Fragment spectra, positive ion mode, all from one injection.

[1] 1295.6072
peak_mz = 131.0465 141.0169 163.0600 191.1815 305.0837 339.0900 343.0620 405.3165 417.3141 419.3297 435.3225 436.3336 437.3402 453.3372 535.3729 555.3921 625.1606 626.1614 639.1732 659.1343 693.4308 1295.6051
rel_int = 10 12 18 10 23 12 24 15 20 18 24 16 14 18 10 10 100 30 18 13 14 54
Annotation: Likely formula C62H96O27 ([M+Na]+, ion C62H96NaO27+). This scan alone may not settle the call. Retention 6.2 min.
Fragment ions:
m/z 1295.6051 C62H96NaO27+ (precursor)
m/z 453.3372 C30H45O3+
m/z 437.3402 C30H45O2+
m/z 436.3336 C30H44O2+•
m/z 419.3297 C30H43O+
m/z 417.3141 C30H41O+
m/z 343.0620 C12H16NaO10+
m/z 163.0600 C6H11O5+
m/z 141.0169 C6H5O4+
m/z 131.0465 C7H8NaO+

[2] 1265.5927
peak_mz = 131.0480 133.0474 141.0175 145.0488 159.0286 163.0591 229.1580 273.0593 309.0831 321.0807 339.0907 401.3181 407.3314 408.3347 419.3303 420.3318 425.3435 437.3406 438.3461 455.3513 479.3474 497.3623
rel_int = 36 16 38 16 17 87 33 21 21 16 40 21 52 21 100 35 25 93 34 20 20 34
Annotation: [M+H]+ of C63H92O26; a weak lead is CC(=O)OC1C(OC(=O)C=Cc2ccccc2)C(C)(C)CC2C3=CCC4C5(C)CCC(OC6OC(C(=O)O)C(O)C(OC7OCC(O)C(O)C7OC7OCC(O)C(O)C7O)C6OC6OC(CO)C(O)C(O)C6O)C(C)(C)C5CCC4(C)C3(C)CC(O)C21CO or something close to it. Class: Prenol lipids. Retention 6.1 min.
Fragment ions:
m/z 497.3623 C32H49O4+
m/z 479.3474 C32H47O3+
m/z 455.3513 C30H47O3+
m/z 437.3406 C30H45O2+
m/z 419.3303 C30H43O+
m/z 407.3314 C29H43O+
m/z 401.3181 C30H41+
m/z 339.0907 C12H19O11+
m/z 321.0807 C12H17O10+
m/z 273.0593 C11H13O8+
m/z 229.1580 C16H21O+
m/z 163.0591 C6H11O5+
m/z 159.0286 C6H7O5+
m/z 145.0488 C6H9O4+
m/z 141.0175 C6H5O4+
m/z 131.0480 C9H7O+

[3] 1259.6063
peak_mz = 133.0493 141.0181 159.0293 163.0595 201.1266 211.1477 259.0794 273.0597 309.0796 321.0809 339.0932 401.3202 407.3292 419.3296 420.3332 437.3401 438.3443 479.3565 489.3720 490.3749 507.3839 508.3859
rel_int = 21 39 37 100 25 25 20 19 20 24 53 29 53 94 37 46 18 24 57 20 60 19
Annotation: Likely formula C61H94O27 ([M+H]+, ion C61H95O27+). Another ion of the same compound would help confirm this. Retention 6.0 min.
Fragment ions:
m/z 507.3839 C34H51O3+
m/z 489.3720 C34H49O2+
m/z 479.3565 C25H51O8+
m/z 437.3401 C30H45O2+
m/z 419.3296 C30H43O+
m/z 407.3292 C29H43O+
m/z 401.3202 C30H41+
m/z 321.0809 C12H17O10+
m/z 309.0796 C11H17O10+
m/z 273.0597 C11H13O8+
m/z 259.0794 C11H15O7+
m/z 211.1477 C16H19+
m/z 201.1266 C14H17O+
m/z 163.0595 C6H11O5+
m/z 141.0181 C6H5O4+
m/z 133.0493 C5H9O4+

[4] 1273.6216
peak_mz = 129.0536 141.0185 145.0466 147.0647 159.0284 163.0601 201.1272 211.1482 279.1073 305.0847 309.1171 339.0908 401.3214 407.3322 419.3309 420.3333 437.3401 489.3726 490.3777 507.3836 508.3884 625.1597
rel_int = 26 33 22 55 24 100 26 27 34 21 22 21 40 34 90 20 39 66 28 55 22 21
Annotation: [M+H]+ of C62H96O27; a weak lead is Floratheasaponin H, CC=C(C)C(=O)OC1C(OC(C)=O)C2(CO)C(OC(C)=O)CC3(C)C(=CCC4C5(C)CCC(OC6OC(C(=O)O)C(O)C(OC7OCC(O)C(O)C7OC7OC(C)C(O)C(O)C7O)C6OC6OC(CO)C(O)C(O)C6O)C(C)(C)C5CCC43C)C2CC1(C)C or something close to it. Class: Prenol lipids. Retention 6.0 min.
Fragment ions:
m/z 507.3836 C34H51O3+
m/z 489.3726 C34H49O2+
m/z 437.3401 C30H45O2+
m/z 419.3309 C30H43O+
m/z 339.0908 C12H19O11+
m/z 309.1171 C12H21O9+
m/z 305.0847 C12H17O9+
m/z 279.1073 C11H19O8+
m/z 211.1482 C16H19+
m/z 201.1272 C14H17O+
m/z 163.0601 C6H11O5+
m/z 159.0284 C6H7O5+
m/z 147.0647 C6H11O4+
m/z 141.0185 C6H5O4+
m/z 129.0536 C6H9O3+

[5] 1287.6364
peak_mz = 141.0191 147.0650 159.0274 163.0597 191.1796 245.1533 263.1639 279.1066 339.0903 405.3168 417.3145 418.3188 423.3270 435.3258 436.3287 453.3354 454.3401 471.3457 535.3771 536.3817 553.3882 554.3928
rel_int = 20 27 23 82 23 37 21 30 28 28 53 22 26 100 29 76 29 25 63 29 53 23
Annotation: [M+H]+ of C63H98O27; a weak lead is Floratheasaponin E, CC=C(C)C(=O)OC1C(OC(=O)C(C)=CC)C2(CO)C(CC1(C)C)C1=CCC3C4(C)CCC(OC5OC(C(=O)O)C(O)C(OC6OCC(O)C(O)C6OC6OC(C)C(O)C(O)C6O)C5OC5OC(CO)C(O)C(O)C5O)C(C)(C)C4CCC3(C)C1(C)C(O)C2O or something close to it. Class: Prenol lipids. Retention 6.2 min.
Possible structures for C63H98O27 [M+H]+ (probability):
Floratheasaponin E, CC=C(C)C(=O)OC1C(OC(=O)C(C)=CC)C2(CO)C(CC1(C)C)C1=CCC3C4(C)CCC(OC5OC(C(=O)O)C(O)C(OC6OCC(O)C(O)C6OC6OC(C)C(O)C(O)C6O)C5OC5OC(CO)C(O)C(O)C5O)C(C)(C)C4CCC3(C)C1(C)C(O)C2O (16%)
not listed (84%)
Fragment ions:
m/z 471.3457 C30H47O4+
m/z 453.3354 C30H45O3+
m/z 435.3258 C30H43O2+
m/z 417.3145 C30H41O+
m/z 339.0903 C12H19O11+
m/z 279.1066 C11H19O8+
m/z 263.1639 C16H23O3+
m/z 245.1533 C16H21O2+
m/z 191.1796 C14H23+
m/z 163.0597 C6H11O5+
m/z 159.0274 C6H7O5+
m/z 147.0650 C6H11O4+

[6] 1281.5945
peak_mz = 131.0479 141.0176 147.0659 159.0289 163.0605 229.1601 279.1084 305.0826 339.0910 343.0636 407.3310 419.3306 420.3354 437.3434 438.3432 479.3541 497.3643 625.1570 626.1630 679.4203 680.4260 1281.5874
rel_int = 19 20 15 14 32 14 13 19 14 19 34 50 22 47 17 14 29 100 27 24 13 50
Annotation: Likely formula C61H94O27 ([M+Na]+, ion C61H94NaO27+). This scan alone may not settle the call. Retention 6.0 min.
Possible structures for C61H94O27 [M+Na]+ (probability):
CC=C(C)C(=O)OC1C(OC(C)=O)C2(CO)C(OC(C)=O)CC3(C)C(=CCC4C5(C)CCC(OC6OC(C(=O)O)C(O)C(OC7OCC(O)C(O)C7OC7OCC(O)C(O)C7O)C6OC6OC(CO)C(O)C(O)C6O)C(C)(C)C5CCC43C)C2CC1(C)C (20%)
not listed (80%)
Fragment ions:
m/z 1281.5874 C61H94NaO27+ (precursor)
m/z 497.3643 C25H53O9+
m/z 479.3541 C25H51O8+
m/z 438.3432 C28H47NaO2+•
m/z 437.3434 C23H49O7+
m/z 419.3306 C30H43O+
m/z 407.3310 C29H43O+
m/z 339.0910 C12H19O11+
m/z 305.0826 C10H18NaO9+
m/z 159.0289 C6H7O5+
m/z 141.0176 C6H5O4+
m/z 131.0479 C9H7O+

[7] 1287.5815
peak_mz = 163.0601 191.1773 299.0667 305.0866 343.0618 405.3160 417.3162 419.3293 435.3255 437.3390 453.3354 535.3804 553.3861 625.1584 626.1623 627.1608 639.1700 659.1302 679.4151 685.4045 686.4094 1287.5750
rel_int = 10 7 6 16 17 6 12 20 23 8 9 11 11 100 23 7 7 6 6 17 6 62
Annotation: Ion formula probably C63H92NaO26+. Another ion of the same compound would help confirm this. Much of the strong signal is not assigned to this ion. Retention 6.1 min.

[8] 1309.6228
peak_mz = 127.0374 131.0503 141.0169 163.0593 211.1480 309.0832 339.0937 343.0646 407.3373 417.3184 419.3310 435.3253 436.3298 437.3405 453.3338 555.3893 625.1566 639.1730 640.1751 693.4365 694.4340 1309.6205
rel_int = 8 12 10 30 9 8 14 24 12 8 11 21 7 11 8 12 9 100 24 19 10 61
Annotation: Ion formula C63H98NaO27+; adduct and structure open. Another ion of the same compound would help confirm this. Retention 6.2 min.

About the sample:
Source given for the study: food metagenome
MS platform: maXis
Preparation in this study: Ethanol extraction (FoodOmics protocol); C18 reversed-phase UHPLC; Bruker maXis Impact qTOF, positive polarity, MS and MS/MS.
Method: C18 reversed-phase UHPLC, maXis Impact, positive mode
Extract: ethanol
Material: Black tea
Dataset: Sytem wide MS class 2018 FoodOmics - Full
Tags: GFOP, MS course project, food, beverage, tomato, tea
